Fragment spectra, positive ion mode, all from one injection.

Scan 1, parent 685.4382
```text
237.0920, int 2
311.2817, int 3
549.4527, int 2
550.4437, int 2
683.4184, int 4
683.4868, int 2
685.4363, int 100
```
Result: Tentative composition C42H63NaO4P+. This ion alone may not settle the call. Observed at 8.2 min.

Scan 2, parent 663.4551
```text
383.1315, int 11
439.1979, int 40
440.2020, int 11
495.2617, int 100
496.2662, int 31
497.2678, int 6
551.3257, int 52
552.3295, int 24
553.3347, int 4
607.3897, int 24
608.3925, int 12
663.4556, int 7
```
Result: Composition C42H64O4P+; not identified further. This scan alone may not settle the call. Observed at 8.3 min.

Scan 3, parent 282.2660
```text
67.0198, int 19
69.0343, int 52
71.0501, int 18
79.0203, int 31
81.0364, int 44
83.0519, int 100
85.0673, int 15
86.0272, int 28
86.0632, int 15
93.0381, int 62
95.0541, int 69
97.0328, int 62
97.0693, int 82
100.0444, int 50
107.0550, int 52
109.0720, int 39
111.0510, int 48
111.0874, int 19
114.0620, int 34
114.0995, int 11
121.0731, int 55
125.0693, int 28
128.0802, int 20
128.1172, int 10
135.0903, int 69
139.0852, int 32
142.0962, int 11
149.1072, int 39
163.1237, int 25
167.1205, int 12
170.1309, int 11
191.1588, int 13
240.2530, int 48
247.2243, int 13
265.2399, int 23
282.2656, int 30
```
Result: Mass differences fit NH3 to 265.2399. Observed at 6.0 min.

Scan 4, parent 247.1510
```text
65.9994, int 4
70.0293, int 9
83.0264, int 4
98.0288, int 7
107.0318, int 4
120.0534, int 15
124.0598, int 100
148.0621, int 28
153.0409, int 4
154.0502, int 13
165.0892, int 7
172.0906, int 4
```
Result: No annotation. Observed at 6.4 min.

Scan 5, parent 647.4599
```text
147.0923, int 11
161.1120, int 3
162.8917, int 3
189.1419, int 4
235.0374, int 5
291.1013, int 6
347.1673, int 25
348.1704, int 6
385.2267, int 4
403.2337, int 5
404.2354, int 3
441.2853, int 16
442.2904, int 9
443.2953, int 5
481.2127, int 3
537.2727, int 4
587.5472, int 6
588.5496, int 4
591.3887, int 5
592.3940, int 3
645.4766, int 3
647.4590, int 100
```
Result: Composition C42H64O3P+; not identified further. This scan alone may not settle the call. Observed at 7.5 min.

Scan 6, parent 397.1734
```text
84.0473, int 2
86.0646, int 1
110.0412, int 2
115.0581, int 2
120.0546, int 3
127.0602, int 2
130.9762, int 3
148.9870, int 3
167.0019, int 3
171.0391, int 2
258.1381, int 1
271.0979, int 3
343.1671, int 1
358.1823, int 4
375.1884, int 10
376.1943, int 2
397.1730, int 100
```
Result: Tentative composition C20H26N2NaO5+. This scan alone may not settle the call. Observed at 4.6 min.

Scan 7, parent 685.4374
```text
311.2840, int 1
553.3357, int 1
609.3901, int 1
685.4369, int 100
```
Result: Tentative composition C37H67O7P2+. This scan alone may not settle the call. Observed at 7.3 min.

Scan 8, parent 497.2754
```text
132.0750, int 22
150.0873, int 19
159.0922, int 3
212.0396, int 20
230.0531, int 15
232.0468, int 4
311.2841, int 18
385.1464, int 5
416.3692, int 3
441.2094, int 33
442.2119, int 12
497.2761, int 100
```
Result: Tentative composition C26H34N8NaO+. This scan alone may not settle the call. Observed at 5.7 min.

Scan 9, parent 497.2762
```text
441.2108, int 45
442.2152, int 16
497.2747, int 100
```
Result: Tentative composition C27H37N4O5+. This scan alone may not settle the call. Observed at 5.8 min.

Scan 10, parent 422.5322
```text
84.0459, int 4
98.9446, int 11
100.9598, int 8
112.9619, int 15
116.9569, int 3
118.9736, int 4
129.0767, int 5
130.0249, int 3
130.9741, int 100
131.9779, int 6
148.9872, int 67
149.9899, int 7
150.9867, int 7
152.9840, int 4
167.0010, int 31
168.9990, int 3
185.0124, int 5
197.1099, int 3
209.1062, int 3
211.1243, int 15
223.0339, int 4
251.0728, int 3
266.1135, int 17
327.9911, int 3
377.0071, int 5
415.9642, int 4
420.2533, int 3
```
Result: Likely inorganic or metal-containing ion. Confidence 0.80. Observed at 4.7 min.

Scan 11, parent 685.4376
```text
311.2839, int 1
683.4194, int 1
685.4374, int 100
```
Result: Composition C42H63NaO4P+; not identified further. This ion alone may not settle the call. Observed at 8.2 min.

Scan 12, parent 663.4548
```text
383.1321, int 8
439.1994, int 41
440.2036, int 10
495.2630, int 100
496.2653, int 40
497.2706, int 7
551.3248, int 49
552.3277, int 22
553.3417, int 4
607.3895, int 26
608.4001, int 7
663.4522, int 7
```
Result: Composition C42H64O4P+; not identified further. This scan alone may not settle the call. Observed at 7.0 min.

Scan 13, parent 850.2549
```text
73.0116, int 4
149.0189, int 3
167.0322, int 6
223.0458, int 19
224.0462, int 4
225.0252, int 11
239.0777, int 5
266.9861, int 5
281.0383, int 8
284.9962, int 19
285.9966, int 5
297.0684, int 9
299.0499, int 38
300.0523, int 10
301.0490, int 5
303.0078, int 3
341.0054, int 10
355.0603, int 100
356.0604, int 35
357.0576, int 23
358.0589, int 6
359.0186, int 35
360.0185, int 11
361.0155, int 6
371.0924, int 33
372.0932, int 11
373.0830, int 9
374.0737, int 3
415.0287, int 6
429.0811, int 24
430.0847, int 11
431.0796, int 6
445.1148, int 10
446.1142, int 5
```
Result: Tentative composition C42H44NO18+. This ion alone may not settle the call. Confidence 0.78. Observed at 7.6 min.
Peak assignments: 223.0458: C7H11O8+ | 284.9962: C6H7NO12+• | 356.0604: C14H14NO10+ | 360.0185: C12H10NO12+ | 371.0924: C23H15O5+ | 415.0287: C19H11O11+ | 429.0811: C21H17O10+ | 445.1148: C25H19NO7+• | 446.1142: C14H24NO15+

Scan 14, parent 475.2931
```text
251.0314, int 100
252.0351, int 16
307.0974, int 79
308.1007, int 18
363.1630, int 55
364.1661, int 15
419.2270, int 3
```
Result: Tentative composition C26H35N8O+. This ion alone may not settle the call. Much of the strong signal is not assigned to this ion. Observed at 5.7 min.

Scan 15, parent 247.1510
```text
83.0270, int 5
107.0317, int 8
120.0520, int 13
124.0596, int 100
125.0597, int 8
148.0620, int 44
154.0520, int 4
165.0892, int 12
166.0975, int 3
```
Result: Unknown. Observed at 7.6 min.

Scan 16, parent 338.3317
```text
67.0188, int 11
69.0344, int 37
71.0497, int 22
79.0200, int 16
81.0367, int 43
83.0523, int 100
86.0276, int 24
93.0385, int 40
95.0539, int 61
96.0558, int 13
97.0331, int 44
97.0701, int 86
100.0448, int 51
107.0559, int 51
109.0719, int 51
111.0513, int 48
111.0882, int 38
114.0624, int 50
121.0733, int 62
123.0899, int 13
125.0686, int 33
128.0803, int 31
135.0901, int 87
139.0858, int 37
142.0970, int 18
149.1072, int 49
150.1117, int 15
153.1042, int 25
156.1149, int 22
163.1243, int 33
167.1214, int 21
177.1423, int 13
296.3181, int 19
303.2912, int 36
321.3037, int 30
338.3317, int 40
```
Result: Mass differences fit NH3 to 321.3037. Observed at 6.8 min.

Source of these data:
Species named by the depositors: Skin microbe isolates
MS platform: impact HD
Preparation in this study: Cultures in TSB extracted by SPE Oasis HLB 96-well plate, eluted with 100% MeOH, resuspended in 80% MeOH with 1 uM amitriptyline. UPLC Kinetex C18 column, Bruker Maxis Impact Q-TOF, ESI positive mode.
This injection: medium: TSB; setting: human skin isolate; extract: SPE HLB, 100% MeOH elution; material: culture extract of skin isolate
Data set: Human Skin Microbiome Isolates
Keywords: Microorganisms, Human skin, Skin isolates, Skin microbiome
